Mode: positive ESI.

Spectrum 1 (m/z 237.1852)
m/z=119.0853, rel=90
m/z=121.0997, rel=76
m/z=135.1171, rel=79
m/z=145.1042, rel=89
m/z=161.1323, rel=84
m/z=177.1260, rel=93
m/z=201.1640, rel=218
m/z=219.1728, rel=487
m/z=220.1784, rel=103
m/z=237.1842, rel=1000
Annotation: Composition C15H25O2+; not identified further. tR 3.0 min.

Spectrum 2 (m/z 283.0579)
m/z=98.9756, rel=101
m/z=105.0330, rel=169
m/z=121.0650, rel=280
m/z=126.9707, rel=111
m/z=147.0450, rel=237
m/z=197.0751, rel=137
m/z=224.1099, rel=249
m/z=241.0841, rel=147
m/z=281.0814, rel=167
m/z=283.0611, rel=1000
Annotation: By mass alone: 121.0650 C8H9O+. tR 3.1 min.

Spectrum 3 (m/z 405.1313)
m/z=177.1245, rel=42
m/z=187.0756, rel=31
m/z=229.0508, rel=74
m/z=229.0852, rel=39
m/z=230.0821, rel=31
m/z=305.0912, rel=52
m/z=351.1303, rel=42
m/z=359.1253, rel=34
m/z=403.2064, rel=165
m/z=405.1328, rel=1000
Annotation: Composition C22H22NaO6+; not identified further. Another ion of the same compound would help confirm this. tR 5.7 min.

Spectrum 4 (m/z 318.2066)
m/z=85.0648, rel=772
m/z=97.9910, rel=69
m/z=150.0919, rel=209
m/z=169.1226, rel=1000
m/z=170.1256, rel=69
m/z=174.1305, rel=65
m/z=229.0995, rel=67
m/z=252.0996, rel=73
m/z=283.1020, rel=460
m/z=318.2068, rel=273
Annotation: By mass alone: 169.1226 C10H17O2+, 150.0919 C9H12NO+, 85.0648 C5H9O+. tR 4.6 min.

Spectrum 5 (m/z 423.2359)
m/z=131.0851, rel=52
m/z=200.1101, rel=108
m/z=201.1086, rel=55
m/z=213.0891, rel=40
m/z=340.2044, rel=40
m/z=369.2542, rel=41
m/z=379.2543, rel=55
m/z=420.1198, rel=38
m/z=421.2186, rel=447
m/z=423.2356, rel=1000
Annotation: Tentative composition C21H36NaO7+. tR 4.1 min.

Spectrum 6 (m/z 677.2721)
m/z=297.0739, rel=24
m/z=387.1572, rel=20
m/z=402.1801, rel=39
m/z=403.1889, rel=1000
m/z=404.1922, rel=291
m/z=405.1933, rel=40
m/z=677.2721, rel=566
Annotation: Ranked ion formulas (unconfirmed): C37H45N2O6S2+ (score 0.17, explains 93%). tR 9.7 min.

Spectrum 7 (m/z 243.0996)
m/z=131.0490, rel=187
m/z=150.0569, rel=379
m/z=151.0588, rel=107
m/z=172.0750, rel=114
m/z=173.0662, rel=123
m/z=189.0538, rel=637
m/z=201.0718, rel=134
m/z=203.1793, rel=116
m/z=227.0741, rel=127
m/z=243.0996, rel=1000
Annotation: Tentative composition C13H16NaO3+. tR 4.5 min.

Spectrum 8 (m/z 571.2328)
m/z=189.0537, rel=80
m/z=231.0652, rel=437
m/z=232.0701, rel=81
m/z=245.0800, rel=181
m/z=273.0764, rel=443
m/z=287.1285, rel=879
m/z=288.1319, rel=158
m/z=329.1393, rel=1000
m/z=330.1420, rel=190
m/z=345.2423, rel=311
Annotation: Ranked ion formulas (unconfirmed): C26H39N2O10S+ (score 0.11, explains 93%). tR 8.4 min.

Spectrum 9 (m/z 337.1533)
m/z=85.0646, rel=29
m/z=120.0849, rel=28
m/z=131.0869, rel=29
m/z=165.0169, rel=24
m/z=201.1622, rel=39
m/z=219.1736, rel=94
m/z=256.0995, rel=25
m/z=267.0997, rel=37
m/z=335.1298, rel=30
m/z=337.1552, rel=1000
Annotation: By mass alone: 85.0646 C5H9O+. tR 5.7 min.

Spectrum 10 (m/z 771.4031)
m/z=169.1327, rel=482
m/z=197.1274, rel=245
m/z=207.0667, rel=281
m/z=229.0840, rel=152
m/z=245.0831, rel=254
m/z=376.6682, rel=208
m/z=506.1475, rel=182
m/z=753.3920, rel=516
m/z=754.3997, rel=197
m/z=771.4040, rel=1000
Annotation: Neutral losses: H2O to 753.3920. tR 3.6 min.

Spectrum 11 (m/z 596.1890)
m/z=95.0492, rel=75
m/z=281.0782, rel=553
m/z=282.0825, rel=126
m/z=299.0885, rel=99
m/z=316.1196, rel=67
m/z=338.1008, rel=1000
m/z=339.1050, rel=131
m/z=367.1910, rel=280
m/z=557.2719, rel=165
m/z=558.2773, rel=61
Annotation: By mass alone: 95.0492 C6H7O+. Ranked ion formulas (unconfirmed): C30H34N3O6S2+ (score 0.10, explains 90%). tR 6.0 min.

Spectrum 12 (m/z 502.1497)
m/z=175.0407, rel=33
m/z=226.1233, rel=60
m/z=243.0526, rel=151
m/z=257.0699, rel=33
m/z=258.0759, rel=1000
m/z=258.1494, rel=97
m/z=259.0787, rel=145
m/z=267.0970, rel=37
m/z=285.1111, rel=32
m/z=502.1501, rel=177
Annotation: Ranked ion formulas (unconfirmed): C20H28N3O10S+ (score 0.24, explains 90%). tR 5.1 min.

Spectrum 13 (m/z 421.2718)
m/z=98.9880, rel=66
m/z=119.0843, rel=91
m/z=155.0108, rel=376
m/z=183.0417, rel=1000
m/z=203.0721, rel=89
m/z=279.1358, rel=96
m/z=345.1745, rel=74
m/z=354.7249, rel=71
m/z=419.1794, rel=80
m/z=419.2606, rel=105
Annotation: Tentative composition C21H42O6P+. Another ion of the same compound would help confirm this. (p = 0.56). tR 9.0 min.
Peaks: 279.1358 C12H24O5P+ (loss of C9H18O); 183.0417 C5H12O5P+; 155.0108 C3H8O5P+

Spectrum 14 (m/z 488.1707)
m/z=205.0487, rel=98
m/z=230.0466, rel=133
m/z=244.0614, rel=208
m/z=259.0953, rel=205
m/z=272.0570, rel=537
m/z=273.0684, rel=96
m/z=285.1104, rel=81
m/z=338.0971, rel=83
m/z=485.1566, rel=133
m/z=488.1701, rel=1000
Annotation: No confident match or formula. tR 5.2 min.

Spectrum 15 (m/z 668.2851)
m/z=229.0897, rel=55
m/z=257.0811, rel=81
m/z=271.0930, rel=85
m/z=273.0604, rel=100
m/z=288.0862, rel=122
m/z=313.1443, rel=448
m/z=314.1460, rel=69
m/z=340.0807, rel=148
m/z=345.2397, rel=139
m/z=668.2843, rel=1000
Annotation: Ranked ion formulas (unconfirmed): C31H46N3O11S+ (score 0.12, explains 92%). tR 8.9 min.

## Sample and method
Organism: Citrus sinensis
Instrument: maXis 4G
Preparation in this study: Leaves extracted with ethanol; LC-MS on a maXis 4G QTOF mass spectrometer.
Method: maXis 4G LC-MS
Material: leaf
Extract: ethanol
Study: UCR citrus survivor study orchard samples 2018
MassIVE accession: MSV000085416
